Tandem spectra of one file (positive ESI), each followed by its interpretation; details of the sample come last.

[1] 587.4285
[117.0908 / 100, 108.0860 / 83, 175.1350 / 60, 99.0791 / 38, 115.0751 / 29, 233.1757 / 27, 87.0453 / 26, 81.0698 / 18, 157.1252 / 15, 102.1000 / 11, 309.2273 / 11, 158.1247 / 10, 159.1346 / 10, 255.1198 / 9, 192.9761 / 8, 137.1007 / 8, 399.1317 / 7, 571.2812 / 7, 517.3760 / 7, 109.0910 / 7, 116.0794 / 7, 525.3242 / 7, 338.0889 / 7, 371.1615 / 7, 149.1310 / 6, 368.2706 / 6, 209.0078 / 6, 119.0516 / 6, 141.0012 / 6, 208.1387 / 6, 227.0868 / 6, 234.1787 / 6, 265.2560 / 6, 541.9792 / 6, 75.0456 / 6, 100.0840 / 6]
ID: By mass alone: 87.0453 C4H7O2+, 75.0456 C3H7O2+. No confident formula. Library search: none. Elutes at 562 s.

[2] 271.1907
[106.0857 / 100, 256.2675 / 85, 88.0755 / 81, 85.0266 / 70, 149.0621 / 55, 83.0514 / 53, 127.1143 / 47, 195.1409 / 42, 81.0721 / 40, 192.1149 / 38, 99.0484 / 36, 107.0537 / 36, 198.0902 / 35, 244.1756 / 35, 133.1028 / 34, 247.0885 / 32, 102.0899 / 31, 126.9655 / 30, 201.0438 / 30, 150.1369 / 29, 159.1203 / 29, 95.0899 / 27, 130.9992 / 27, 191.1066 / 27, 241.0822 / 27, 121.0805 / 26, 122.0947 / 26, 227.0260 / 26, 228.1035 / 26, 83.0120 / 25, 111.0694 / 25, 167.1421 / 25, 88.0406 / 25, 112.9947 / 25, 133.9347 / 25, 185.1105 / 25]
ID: By mass alone: 106.0857 C4H12NO2+. No confident formula. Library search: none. Elutes at 232 s.

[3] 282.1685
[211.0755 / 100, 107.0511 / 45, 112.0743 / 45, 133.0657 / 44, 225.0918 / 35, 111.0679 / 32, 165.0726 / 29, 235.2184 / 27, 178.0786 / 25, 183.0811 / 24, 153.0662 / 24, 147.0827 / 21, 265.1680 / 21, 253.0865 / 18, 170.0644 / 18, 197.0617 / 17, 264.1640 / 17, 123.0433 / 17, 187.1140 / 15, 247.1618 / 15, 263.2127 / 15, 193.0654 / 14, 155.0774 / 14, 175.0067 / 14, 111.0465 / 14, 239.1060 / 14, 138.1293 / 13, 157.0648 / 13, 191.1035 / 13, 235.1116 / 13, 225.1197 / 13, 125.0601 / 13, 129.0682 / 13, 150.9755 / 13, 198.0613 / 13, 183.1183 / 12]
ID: Losses from the precursor: C3H9NO2 to 191.1035. By mass alone: 138.1293 C9H16N+. No confident formula. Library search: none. Elutes at 189 s.

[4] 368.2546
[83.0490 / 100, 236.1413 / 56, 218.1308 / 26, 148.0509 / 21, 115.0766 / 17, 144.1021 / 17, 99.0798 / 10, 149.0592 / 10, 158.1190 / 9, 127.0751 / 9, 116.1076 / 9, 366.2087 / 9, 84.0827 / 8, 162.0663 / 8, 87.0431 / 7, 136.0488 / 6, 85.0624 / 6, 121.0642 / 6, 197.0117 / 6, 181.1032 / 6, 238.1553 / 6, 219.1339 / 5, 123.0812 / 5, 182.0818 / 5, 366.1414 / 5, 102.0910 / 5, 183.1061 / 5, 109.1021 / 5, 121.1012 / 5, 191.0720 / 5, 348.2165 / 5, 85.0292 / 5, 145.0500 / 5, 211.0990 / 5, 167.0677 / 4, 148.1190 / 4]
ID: By mass alone: 109.1021 C8H13+, 87.0431 C4H7O2+, 84.0827 C5H10N+. No confident formula. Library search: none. Elutes at 174 s.

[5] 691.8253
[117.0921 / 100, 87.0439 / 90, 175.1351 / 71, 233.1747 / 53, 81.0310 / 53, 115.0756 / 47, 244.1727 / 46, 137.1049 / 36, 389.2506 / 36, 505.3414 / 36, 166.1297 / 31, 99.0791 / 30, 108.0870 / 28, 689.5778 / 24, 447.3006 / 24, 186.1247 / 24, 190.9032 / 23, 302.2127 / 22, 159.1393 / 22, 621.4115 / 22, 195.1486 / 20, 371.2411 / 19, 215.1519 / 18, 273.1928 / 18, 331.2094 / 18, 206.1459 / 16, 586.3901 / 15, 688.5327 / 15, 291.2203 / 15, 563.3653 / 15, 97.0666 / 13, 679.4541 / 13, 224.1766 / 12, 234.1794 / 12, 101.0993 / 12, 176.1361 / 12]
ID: By mass alone: 97.0666 C6H9O+, 87.0439 C4H7O2+. No confident formula. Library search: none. Elutes at 542 s.

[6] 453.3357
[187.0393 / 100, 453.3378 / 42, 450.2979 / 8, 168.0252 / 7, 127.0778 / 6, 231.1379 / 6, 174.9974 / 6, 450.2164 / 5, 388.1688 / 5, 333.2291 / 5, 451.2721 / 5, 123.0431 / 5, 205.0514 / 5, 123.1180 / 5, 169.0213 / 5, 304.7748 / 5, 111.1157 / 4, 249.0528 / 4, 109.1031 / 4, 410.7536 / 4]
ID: Ion formula C28H46NaO3+; adduct and structure open. This ion alone may not settle the call. Elutes at 545 s.

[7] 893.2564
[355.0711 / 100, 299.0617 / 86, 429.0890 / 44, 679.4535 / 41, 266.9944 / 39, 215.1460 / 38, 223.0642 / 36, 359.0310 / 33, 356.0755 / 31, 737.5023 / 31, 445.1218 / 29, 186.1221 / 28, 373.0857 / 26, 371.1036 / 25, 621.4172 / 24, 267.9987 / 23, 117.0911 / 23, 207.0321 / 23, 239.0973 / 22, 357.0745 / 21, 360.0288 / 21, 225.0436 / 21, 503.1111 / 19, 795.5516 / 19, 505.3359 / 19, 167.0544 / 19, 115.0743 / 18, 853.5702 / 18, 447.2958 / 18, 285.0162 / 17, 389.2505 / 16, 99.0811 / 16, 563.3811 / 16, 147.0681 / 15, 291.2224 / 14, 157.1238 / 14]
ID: Likely siloxane background ion. This scan alone may not settle the call. Elutes at 568 s.

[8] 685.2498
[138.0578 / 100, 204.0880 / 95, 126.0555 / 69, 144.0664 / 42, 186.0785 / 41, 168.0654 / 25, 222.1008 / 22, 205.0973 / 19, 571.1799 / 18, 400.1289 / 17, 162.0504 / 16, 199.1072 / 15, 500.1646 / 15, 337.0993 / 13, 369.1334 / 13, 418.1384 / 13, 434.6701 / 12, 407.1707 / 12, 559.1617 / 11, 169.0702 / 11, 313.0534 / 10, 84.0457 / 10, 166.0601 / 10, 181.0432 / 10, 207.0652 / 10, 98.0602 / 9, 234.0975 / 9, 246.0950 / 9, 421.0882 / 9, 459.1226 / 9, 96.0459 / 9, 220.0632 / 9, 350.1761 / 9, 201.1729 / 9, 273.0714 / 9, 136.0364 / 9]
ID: By mass alone: 144.0664 C6H10NO3+, 96.0459 C5H6NO+, 84.0457 C4H6NO+. No confident formula. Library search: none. Elutes at 154 s.

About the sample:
Source: Homo sapiens
MS platform: maXis
Run details: recent antibiotic use: <1 week; material: stool; extract: ethanol extraction
Data set: CMI - UVA Fecal Metabolomics 10.11.2018
